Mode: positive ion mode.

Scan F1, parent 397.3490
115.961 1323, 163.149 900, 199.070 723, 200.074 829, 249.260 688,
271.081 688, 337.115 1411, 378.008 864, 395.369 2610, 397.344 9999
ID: Best ion formula, uncertain: C28H45O+. This scan alone may not settle the call. Eluted at 407 s.

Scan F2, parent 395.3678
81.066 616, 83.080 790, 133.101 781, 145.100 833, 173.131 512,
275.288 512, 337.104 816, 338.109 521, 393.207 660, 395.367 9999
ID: Best ion formula, uncertain: C29H47+. This scan alone may not settle the call. Eluted at 403 s.

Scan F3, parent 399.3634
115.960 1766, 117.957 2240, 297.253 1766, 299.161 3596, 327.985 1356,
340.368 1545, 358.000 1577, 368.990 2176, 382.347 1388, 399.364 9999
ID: Best ion formula, uncertain: C28H47O+. This scan alone may not settle the call. Some main peaks are unassigned, so the spectrum may be mixed. Eluted at 419 s.

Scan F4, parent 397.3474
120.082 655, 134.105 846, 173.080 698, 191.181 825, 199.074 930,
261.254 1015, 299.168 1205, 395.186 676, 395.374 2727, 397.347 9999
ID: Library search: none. Formula: undetermined. Eluted at 407 s.

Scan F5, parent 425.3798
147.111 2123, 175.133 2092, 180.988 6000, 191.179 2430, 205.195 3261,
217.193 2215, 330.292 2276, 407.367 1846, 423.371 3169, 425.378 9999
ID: Best ion formula, uncertain: C30H49O+. Some main peaks are unassigned, so the spectrum may be mixed. Eluted at 404 s.

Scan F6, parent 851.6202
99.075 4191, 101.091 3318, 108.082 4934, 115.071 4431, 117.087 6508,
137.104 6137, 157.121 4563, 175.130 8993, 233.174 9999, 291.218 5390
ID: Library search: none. Formula: undetermined. Low-mass fragments fit 108.082 C7H10N+. Eluted at 401 s.

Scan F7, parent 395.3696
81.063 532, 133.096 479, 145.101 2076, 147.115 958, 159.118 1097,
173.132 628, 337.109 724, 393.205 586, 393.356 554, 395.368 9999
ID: Best ion formula, uncertain: C29H47+. This scan alone may not settle the call. Eluted at 402 s.

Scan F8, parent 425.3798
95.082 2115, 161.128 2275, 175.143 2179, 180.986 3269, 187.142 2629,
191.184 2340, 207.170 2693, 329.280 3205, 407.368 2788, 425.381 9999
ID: Ion formula C30H49O+; adduct and structure open. Some main peaks are unassigned, so the spectrum may be mixed. Eluted at 403 s.

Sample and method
Source: Homo sapiens
MS platform: maXis
Material: skin
Clinical group: healthy
Project: DrugMetabolism
